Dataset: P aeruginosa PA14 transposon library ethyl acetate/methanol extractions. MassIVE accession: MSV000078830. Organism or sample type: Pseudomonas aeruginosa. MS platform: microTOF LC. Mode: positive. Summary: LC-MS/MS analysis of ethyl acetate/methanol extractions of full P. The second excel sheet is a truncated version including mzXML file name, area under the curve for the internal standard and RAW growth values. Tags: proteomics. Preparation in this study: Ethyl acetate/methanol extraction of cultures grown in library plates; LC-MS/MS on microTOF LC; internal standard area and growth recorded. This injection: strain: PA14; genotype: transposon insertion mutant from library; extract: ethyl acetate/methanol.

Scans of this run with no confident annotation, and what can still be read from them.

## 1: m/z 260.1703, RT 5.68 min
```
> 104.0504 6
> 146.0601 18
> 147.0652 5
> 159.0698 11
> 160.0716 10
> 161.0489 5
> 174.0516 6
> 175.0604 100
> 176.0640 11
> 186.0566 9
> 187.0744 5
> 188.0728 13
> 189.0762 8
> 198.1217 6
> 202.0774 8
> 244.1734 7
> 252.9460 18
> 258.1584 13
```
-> Probably not a sample metabolite as such: calcium adduct ion, CaC15H26N+. A better scan would help confirm this.

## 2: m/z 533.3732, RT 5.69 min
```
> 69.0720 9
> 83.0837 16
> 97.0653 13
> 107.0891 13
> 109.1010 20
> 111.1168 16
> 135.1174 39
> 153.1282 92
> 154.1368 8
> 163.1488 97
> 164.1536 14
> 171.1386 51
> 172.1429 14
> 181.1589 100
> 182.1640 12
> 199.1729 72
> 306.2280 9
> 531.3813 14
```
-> [M+H]+ of C28H52O9; a weak lead is CCCCCCCCCC(CC(=O)OC(CCCCCCC)CC(=O)O)OC1OC(C)C(O)C(O)C1O or something close to it. Likely class: Fatty Acyls.
Possible structures for C28H52O9 [M+H]+ (probability): CCCCCCCCCC(CC(=O)OC(CCCCCCC)CC(=O)O)OC1OC(C)C(O)C(O)C1O 0.26; CCCCCCCCCC(CC(=O)O)OC(=O)CC(CCCCCCC)OC1OC(C)C(O)C(O)C1O 0.18; other 0.56
Fragment ions: 181.1589 = C12H21O+; 171.1386 = C10H19O2+; 163.1488 = C12H19+; 153.1282 = C10H17O+; 135.1174 = C10H15+; 111.1168 = C8H15+; 109.1010 = C8H13+; 97.0653 = C6H9O+; 83.0837 = C6H11+

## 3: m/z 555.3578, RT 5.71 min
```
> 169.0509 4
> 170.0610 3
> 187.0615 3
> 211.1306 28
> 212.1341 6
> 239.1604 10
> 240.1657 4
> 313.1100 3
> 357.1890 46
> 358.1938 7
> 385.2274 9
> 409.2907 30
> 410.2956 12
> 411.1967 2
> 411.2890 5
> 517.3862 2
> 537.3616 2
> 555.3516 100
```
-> [M+Na]+ of C28H52O9; a weak lead is CCCCCCCCCC(CC(=O)O)OC(=O)CC(CCCCCCC)OC1OC(C)C(O)C(O)C1O or something close to it. Likely class: Fatty Acyls.
Possible structures for C28H52O9 [M+Na]+ (probability): CCCCCCCCCC(CC(=O)O)OC(=O)CC(CCCCCCC)OC1OC(C)C(O)C(O)C1O 0.40; CCCCCCCCCC(CC(=O)OC(CCCCCCC)CC(=O)O)OC1OC(C)C(O)C(O)C1O 0.15; other 0.45
Fragment ions: 555.3516 = C28H52NaO9+ precursor; 411.1967 = C19H32NaO8+ (C9H20O lost); 409.2907 = C22H42NaO5+ (C6H10O4 lost); 239.1604 = C12H24NaO3+; 187.0615 = C8H11O5+; 169.0509 = C8H9O4+

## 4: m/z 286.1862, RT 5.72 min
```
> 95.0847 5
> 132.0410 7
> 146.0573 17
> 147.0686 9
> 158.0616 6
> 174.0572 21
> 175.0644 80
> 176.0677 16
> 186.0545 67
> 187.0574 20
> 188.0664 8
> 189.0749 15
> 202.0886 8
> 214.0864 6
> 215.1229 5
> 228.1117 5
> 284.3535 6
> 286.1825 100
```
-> Probably not a sample metabolite as such: calcium adduct ion, CaC17H28N+. A better scan would help confirm this.

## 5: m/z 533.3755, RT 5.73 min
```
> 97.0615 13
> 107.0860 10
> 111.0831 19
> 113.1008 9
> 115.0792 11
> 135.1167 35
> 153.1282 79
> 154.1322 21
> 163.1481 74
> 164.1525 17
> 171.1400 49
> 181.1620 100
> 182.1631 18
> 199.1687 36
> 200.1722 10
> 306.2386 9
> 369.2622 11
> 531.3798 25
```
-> The ion is C28H53O9+. Much of the strong signal is not assigned to this ion.

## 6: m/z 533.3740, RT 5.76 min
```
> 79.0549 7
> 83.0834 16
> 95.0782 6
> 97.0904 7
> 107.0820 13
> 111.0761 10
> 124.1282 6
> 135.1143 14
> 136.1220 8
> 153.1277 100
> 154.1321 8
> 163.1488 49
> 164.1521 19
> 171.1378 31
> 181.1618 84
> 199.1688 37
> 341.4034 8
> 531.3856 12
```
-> [M+H]+ of C28H52O9; a weak lead is CCCCCCCCCC(CC(=O)OC(CCCCCCC)CC(=O)O)OC1OC(C)C(O)C(O)C1O or something close to it.
Possible structures for C28H52O9 [M+H]+ (probability): CCCCCCCCCC(CC(=O)OC(CCCCCCC)CC(=O)O)OC1OC(C)C(O)C(O)C1O 0.26; CCCCCCCCCC(CC(=O)O)OC(=O)CC(CCCCCCC)OC1OC(C)C(O)C(O)C1O 0.18; other 0.56
Fragment ions: 199.1688 = C12H23O2+; 171.1378 = C10H19O2+; 163.1488 = C12H19+; 153.1277 = C10H17O+; 79.0549 = C6H7+

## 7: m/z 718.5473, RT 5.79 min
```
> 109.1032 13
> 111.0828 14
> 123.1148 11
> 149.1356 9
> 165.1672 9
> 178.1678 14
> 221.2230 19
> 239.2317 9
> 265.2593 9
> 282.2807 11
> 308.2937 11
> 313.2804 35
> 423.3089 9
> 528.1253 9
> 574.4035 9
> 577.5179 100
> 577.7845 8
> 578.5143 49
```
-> Tentative composition C39H77NO8P+. A better scan would help confirm this.
Fragment ions: 578.5143 = C36H68NO4+ (C3H9O4P lost); 577.5179 = C37H69O4+ (C2H8NO4P lost); 423.3089 = C25H43O5+; 308.2937 = C20H38NO+; 282.2807 = C18H36NO+

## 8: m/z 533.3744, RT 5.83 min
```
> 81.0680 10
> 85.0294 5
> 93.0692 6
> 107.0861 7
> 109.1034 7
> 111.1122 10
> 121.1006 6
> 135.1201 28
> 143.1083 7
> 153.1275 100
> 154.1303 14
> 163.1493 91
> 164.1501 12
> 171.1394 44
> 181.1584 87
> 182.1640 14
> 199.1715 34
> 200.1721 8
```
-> [M+H]+ of C28H52O9; a weak lead is CCCCCCCCCC(CC(=O)OC(CCCCCCC)CC(=O)O)OC1OC(C)C(O)C(O)C1O or something close to it. Likely class: Fatty Acyls.
Possible structures for C28H52O9 [M+H]+ (probability): CCCCCCCCCC(CC(=O)OC(CCCCCCC)CC(=O)O)OC1OC(C)C(O)C(O)C1O 0.26; CCCCCCCCCC(CC(=O)O)OC(=O)CC(CCCCCCC)OC1OC(C)C(O)C(O)C1O 0.18; other 0.56
Fragment ions: 199.1715 = C12H23O2+; 181.1584 = C12H21O+; 171.1394 = C10H19O2+; 163.1493 = C12H19+; 153.1275 = C10H17O+; 143.1083 = C8H15O2+; 121.1006 = C9H13+; 107.0861 = C8H11+; 93.0692 = C7H9+; 85.0294 = C4H5O2+; 81.0680 = C6H9+

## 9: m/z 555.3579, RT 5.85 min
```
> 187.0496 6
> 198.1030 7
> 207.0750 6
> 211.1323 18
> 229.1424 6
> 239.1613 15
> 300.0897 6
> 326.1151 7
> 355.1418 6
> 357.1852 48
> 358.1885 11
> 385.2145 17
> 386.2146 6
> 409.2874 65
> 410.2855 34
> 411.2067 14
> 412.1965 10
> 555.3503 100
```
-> [M+Na]+ of C28H52O9; a weak lead is CCCCCCCCCC(CC(=O)O)OC(=O)CC(CCCCCCC)OC1OC(C)C(O)C(O)C1O or something close to it. A better scan would help confirm this.
Possible structures for C28H52O9 [M+Na]+ (probability): CCCCCCCCCC(CC(=O)O)OC(=O)CC(CCCCCCC)OC1OC(C)C(O)C(O)C1O 0.34; CCCCCCCCCC(CC(=O)OC(CCCCCCC)CC(=O)O)OC1OC(C)C(O)C(O)C1O 0.11; other 0.55
Fragment ions: 555.3503 = C28H52NaO9+ precursor; 409.2874 = C22H42NaO5+ (C6H10O4 lost); 357.1852 = C16H30NaO7+ (C12H22O2 lost)

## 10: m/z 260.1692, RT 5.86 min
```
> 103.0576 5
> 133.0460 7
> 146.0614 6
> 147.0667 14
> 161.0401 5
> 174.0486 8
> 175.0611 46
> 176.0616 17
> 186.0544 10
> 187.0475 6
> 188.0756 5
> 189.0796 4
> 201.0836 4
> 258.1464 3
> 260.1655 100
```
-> Probably not a sample metabolite as such: calcium adduct ion, CaC15H26N+. A better scan would help confirm this.

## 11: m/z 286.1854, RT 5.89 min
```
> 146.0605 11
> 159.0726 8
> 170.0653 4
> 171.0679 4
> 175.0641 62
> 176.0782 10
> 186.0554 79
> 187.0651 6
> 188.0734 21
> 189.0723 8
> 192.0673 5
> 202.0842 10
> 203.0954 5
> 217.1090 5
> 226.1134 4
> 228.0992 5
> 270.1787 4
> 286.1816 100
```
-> Ion C18H24NO2+, likely [M+H]+ of C18H23NO2; structure open.
Possible structures for C18H23NO2 [M+H]+ (probability): 1-hydroxy-2-(non-1-en-1-yl)quinolin-4-one, CCCCCCCC=Cc1cc(=O)c2ccccc2n1O 0.17; other 0.83
Fragment ions: 286.1816 = C18H24NO2+ precursor; 228.0992 = C14H14NO2+ (C4H10 lost); 202.0842 = C12H12NO2+ (C6H12 lost); 186.0554 = C11H8NO2+ (C7H16 lost); 146.0605 = C9H8NO+ (C9H16O lost)

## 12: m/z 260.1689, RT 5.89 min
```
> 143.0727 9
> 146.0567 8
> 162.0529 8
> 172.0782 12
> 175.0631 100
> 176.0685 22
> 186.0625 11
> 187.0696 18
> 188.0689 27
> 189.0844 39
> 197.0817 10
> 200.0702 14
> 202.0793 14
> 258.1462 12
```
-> Ion C16H22NO2+, likely [M+H]+ of C16H21NO2; structure open.

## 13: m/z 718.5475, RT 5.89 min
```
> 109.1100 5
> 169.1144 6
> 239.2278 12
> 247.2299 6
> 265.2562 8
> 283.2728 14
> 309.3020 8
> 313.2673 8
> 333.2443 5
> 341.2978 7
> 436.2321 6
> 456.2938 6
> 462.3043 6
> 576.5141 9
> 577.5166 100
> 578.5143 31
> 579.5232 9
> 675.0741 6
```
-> Tentative composition C39H77NO8P+. A better scan would help confirm this.
Fragment ions: 578.5143 = C36H68NO4+ (C3H9O4P lost); 577.5166 = C37H69O4+ (C2H8NO4P lost); 333.2443 = C21H33O3+

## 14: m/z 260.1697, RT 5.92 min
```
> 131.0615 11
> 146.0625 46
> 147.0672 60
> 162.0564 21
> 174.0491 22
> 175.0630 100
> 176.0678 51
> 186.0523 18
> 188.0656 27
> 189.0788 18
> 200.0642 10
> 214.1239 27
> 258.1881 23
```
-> Probably not a sample metabolite as such: calcium adduct ion, CaC15H26N+. A better scan would help confirm this.

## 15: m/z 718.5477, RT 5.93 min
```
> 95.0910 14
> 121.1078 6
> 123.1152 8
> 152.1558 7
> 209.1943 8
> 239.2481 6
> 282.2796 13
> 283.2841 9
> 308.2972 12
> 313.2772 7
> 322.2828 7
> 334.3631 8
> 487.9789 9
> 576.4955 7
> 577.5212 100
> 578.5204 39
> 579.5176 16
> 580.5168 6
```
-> A weak lead: PE 34:1, C39H76NO8P, [M+H]+. A better scan would help confirm this.
Fragment ions: 579.5176 = C33H72O5P+ (C6H5NO3 lost); 577.5212 = C37H69O4+ (C2H8NO4P lost); 308.2972 = C20H38NO+; 282.2796 = C18H36NO+; 123.1152 = C9H15+

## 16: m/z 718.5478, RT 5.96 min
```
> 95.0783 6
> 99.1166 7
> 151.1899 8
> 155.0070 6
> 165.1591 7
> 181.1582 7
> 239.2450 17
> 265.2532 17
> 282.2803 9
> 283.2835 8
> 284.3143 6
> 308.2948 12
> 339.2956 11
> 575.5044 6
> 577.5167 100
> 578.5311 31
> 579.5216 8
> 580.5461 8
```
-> A weak lead: PE 34:1, C39H76NO8P, [M+H]+. A better scan would help confirm this.
Fragment ions: 578.5311 = C33H73NO4P+ (C6H4O4 lost); 577.5167 = C37H69O4+ (C2H8NO4P lost); 575.5044 = C37H67O4+ (C2H10NO4P lost); 308.2948 = C20H38NO+; 282.2803 = C18H36NO+; 265.2532 = C18H33O+; 181.1582 = C12H21O+; 99.1166 = C7H15+

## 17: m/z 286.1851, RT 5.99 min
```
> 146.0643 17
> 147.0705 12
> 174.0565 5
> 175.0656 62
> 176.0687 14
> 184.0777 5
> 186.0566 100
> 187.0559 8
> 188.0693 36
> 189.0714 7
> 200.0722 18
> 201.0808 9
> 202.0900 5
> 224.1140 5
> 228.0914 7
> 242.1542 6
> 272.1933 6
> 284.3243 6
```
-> Probably not a sample metabolite as such: calcium adduct ion, CaC15H29NNa+.

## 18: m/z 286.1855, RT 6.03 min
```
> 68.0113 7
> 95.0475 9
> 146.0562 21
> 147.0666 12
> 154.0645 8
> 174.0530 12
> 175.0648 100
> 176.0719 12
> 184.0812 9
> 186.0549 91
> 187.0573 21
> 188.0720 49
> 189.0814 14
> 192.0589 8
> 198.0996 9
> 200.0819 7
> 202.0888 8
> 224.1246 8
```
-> Probably not a sample metabolite as such: calcium adduct ion, CaC15H29NNa+.

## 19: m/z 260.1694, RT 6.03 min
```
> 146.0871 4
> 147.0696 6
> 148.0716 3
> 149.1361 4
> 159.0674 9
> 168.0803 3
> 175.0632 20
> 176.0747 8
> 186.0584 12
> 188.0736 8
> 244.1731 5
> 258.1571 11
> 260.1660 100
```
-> Probably not a sample metabolite as such: calcium adduct ion, CaC15H26N+. A better scan would help confirm this.

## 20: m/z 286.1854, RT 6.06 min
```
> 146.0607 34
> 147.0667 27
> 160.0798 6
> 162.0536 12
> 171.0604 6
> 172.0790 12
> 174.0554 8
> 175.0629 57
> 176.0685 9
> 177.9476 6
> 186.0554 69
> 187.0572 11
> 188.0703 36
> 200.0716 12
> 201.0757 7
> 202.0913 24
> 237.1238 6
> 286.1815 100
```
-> Probably not a sample metabolite as such: calcium adduct ion, CaC15H29NNa+.

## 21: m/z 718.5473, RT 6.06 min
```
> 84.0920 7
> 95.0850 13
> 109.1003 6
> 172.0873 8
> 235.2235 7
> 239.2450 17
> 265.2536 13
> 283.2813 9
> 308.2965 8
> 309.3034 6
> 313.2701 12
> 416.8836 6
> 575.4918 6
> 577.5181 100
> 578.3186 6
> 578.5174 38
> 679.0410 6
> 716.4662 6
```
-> Tentative composition C39H77NO8P+. Likely class: Glycerophospholipids. A better scan would help confirm this.
Fragment ions: 578.5174 = C36H68NO4+ (C3H9O4P lost); 577.5181 = C37H69O4+ (C2H8NO4P lost); 313.2701 = C19H37O3+; 308.2965 = C20H38NO+; 265.2536 = C18H33O+; 109.1003 = C8H13+; 95.0850 = C7H11+

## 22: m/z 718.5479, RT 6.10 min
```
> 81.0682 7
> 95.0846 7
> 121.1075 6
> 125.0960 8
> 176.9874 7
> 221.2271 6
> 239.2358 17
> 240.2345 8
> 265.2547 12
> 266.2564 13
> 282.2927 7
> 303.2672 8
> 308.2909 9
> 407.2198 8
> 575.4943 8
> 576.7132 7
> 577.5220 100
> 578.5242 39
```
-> A weak lead: PE 34:1, C39H76NO8P, [M+H]+. A better scan would help confirm this.
Fragment ions: 577.5220 = C37H69O4+ (C2H8NO4P lost); 407.2198 = C19H36O7P+; 303.2672 = C21H35O+; 265.2547 = C18H33O+; 240.2345 = C15H30NO+; 239.2358 = C16H31O+; 221.2271 = C16H29+; 125.0960 = C8H13O+; 95.0846 = C7H11+; 81.0682 = C6H9+

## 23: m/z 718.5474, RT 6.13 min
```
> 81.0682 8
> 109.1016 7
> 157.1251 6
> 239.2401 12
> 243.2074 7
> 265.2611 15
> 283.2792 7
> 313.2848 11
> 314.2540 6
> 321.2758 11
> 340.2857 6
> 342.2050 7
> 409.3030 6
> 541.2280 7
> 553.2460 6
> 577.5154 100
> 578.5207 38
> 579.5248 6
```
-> Tentative composition C39H77NO8P+. A better scan would help confirm this.
Fragment ions: 577.5154 = C37H69O4+ (C2H8NO4P lost); 340.2857 = C20H38NO3+; 321.2758 = C21H37O2+; 109.1016 = C8H13+; 81.0682 = C6H9+

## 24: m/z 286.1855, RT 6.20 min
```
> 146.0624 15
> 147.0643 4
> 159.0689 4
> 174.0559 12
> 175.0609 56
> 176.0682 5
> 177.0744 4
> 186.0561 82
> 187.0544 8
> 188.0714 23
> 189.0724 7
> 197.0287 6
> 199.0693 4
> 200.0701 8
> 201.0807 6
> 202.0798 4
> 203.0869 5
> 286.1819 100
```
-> Probably not a sample metabolite as such: calcium adduct ion, CaC15H29NNa+.

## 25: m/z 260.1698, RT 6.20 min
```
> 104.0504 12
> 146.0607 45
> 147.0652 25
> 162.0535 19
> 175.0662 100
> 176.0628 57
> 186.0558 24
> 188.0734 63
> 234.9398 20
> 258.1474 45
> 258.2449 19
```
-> Probably not a sample metabolite as such: calcium adduct ion, CaC15H26N+. A better scan would help confirm this.
